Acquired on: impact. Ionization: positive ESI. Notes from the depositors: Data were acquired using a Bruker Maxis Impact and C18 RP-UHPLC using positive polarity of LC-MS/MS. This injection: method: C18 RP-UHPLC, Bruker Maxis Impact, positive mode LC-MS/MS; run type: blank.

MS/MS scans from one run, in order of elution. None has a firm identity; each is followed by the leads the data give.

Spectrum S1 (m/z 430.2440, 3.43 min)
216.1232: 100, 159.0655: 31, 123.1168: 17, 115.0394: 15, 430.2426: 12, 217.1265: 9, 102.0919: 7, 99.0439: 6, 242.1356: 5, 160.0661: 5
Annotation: [M+H]+ of C21H35NO8, probably COC(=O)CCC(=O)OCCN1C(C)(C)CC(OC(=O)CCC(=O)OC)CC1(C)C. Class: Carboxylic acids and derivatives. Confidence 0.78.
Peak assignments: 430.2426 C21H36NO8+ precursor; 216.1232 C10H18NO4+; 159.0655 C7H11O4+; 123.1168 C9H15+; 115.0394 C5H7O3+; 102.0919 C5H12NO+; 99.0439 C5H7O2+
Ranked candidates for C21H35NO8 [M+H]+: COC(=O)CCC(=O)OCCN1C(C)(C)CC(OC(=O)CCC(=O)OC)CC1(C)C: 0.78; something else: 0.22

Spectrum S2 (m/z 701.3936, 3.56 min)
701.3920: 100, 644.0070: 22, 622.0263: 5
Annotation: The ion is C30H62NaO16+. Another ion of the same compound would help confirm this.

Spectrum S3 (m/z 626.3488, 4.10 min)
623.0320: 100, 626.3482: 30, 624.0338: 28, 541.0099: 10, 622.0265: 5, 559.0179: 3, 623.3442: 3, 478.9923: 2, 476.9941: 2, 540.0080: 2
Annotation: Ion formula probably C32H52NO11+. A better scan would help confirm this. Much of the strong signal is not assigned to this ion.

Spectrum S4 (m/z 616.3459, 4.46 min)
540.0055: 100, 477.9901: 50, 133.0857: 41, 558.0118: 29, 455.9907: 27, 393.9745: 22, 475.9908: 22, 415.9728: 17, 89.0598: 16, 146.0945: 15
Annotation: No confident formula. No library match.

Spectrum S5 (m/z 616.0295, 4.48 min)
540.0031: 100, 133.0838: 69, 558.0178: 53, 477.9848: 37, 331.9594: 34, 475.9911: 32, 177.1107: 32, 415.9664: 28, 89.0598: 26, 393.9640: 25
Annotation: No confident formula. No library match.

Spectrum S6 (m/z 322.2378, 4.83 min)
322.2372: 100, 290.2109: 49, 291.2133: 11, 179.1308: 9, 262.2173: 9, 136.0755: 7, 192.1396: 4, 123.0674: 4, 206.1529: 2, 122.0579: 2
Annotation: [M+H]+ of C19H31NO3; a weak lead is methyl 12-(5-hydroxy-6-methyl-2-pyridinyl)dodecanoate, COC(=O)CCCCCCCCCCCc1ccc(O)c(C)n1 or something close to it. Confidence 0.50.
Peak assignments: 322.2372 C19H32NO3+ precursor; 290.2109 C18H28NO2+; 262.2173 C17H28NO+; 206.1529 C13H20NO+; 179.1308 C11H17NO+•; 136.0755 C8H10NO+
Ranked candidates for C19H31NO3 [M+H]+: methyl 12-(5-hydroxy-6-methyl-2-pyridinyl)dodecanoate, COC(=O)CCCCCCCCCCCc1ccc(O)c(C)n1: 0.27; something else: 0.73

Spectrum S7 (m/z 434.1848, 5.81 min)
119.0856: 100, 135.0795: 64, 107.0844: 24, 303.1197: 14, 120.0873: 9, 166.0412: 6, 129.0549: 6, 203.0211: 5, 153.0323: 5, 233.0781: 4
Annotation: No confident formula. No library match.

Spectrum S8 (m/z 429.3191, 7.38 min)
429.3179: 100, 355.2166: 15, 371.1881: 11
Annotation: Ion formula probably C24H45O6+. A better scan would help confirm this.

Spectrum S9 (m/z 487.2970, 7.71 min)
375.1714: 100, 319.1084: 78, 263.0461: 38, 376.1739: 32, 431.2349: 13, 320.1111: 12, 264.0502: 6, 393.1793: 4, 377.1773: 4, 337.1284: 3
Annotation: Tentatively CC(C)(C)c1cc2c(c(C(C)(C)C)c1)OP(=O)(O)Oc1c(cc(C(C)(C)C)cc1C(C)(C)C)C2 (C29H43O4P, [M+H]+). Class: Organic phosphoric acids and derivatives. Confidence 0.52.
Peak assignments: 431.2349 C25H36O4P+; 375.1714 C21H28O4P+; 319.1084 C17H20O4P+; 263.0461 C13H12O4P+
Ranked candidates for C29H43O4P [M+H]+: CC(C)(C)c1cc2c(c(C(C)(C)C)c1)OP(=O)(O)Oc1c(cc(C(C)(C)C)cc1C(C)(C)C)C2: 0.52; CC(C)(C)c1ccc2c(C(C)(C)C)c1Cc1c(C(C)(C)C)ccc(c1C(C)(C)C)OP(=O)(O)O2: 0.04; COP1(=O)Oc2c(cc(C(C)(C)C)cc2C(C)(C)C)-c2cc(C(C)(C)C)cc(C(C)(C)C)c2O1: 0.04; CC(C)(C)c1cc2c(c(C(C)(C)C)c1)Cc1c(cc(C(C)(C)C)cc1C(C)(C)C)OP(=O)(O)O2: 0.04; something else: 0.36

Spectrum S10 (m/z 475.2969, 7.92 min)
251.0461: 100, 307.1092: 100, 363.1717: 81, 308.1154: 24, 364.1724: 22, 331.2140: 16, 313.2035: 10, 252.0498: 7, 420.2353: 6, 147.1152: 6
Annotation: C28H44O4P+; most likely C28H43O4P as [M+H]+. No structure assigned. Class: Organic phosphoric acids and derivatives. Confidence 0.90.
Peak assignments: 363.1717 C20H28O4P+; 307.1092 C16H20O4P+; 251.0461 C12H12O4P+
Ranked candidates for C28H43O4P [M+H]+: bis(2,4-ditert-butylphenyl) hydrogen phosphate, CC(C)(C)c1ccc(OP(=O)(O)Oc2ccc(C(C)(C)C)cc2C(C)(C)C)c(C(C)(C)C)c1: 0.30; bis(2,6-ditert-butylphenyl) hydrogen phosphate, CC(C)(C)c1cccc(C(C)(C)C)c1OP(=O)(O)Oc1c(C(C)(C)C)cccc1C(C)(C)C: 0.07; CC(C)(C)CC(C)(C)c1ccc(OP(=O)(O)Oc2ccc(C(C)(C)CC(C)(C)C)cc2)cc1: 0.04; bis(3,5-ditert-butylphenyl) hydrogen phosphate, CC(C)(C)c1cc(OP(=O)(O)Oc2cc(C(C)(C)C)cc(C(C)(C)C)c2)cc(C(C)(C)C)c1: 0.03; something else: 0.56

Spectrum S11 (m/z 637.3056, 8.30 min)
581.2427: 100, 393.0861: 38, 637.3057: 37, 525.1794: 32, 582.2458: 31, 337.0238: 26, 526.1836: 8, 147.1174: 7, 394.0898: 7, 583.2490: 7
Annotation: Ion formula probably C33H51O8P2+. Confidence 0.58.
Peak assignments: 637.3057 C33H51O8P2+ precursor; 581.2427 C29H43O8P2+; 525.1794 C25H35O8P2+; 393.0861 C15H23O8P2+; 147.1174 C11H15+
Ranked candidates for C33H50O8P2 [M+H]+: CC(C)(C)c1ccc(OP2(=O)OCC3(CO2)COP(=O)(Oc2ccc(C(C)(C)C)cc2C(C)(C)C)OC3)c(C(C)(C)C)c1: 0.47; something else: 0.53

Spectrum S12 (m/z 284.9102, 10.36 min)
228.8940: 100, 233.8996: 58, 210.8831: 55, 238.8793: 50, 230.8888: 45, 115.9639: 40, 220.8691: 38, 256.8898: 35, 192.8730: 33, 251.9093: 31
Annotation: Likely inorganic or metal-containing ion. Confidence 0.80.

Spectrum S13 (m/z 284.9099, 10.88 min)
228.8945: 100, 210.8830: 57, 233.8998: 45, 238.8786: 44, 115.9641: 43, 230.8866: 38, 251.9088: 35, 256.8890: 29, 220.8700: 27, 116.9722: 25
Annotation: Likely inorganic or metal-containing ion. Confidence 0.80.

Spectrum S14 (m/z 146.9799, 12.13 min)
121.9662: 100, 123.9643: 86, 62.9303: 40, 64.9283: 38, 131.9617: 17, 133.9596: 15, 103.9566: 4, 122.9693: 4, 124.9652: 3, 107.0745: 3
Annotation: Likely inorganic or metal-containing ion. Confidence 0.80.

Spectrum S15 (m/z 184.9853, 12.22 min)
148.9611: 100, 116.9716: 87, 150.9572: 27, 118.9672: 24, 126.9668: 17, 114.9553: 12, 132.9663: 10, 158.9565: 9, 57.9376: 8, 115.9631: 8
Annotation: Likely inorganic or metal-containing ion. Confidence 0.80.

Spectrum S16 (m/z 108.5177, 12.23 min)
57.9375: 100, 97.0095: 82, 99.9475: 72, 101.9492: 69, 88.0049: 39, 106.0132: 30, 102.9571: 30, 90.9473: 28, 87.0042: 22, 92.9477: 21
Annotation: Likely inorganic or metal-containing ion. A better scan would help confirm this. Confidence 0.74.

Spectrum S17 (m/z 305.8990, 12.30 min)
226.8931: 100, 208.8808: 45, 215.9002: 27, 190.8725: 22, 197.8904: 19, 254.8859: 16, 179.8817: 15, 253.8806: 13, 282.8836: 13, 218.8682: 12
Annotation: Likely inorganic or metal-containing ion. Confidence 0.80.

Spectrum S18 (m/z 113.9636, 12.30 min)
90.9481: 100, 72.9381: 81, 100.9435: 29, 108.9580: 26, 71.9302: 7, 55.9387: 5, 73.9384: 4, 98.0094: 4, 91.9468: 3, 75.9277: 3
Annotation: Likely inorganic or metal-containing ion. Confidence 0.80.

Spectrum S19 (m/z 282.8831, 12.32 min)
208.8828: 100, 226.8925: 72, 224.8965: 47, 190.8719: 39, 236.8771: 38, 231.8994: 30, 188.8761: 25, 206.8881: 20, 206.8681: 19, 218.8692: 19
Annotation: Likely inorganic or metal-containing ion. Confidence 0.80.

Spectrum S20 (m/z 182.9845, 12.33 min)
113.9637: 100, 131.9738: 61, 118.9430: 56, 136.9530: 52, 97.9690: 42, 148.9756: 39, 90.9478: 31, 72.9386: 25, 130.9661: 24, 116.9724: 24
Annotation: Likely inorganic or metal-containing ion. Confidence 0.80.

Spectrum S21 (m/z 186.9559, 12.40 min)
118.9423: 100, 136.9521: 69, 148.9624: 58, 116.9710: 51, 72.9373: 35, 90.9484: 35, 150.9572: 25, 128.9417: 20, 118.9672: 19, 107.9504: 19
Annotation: Likely inorganic or metal-containing ion. Confidence 0.80.

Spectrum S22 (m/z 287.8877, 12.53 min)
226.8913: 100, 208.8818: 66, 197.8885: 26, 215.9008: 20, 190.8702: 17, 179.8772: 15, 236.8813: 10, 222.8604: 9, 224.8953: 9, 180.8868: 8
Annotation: Likely inorganic or metal-containing ion. Confidence 0.80.
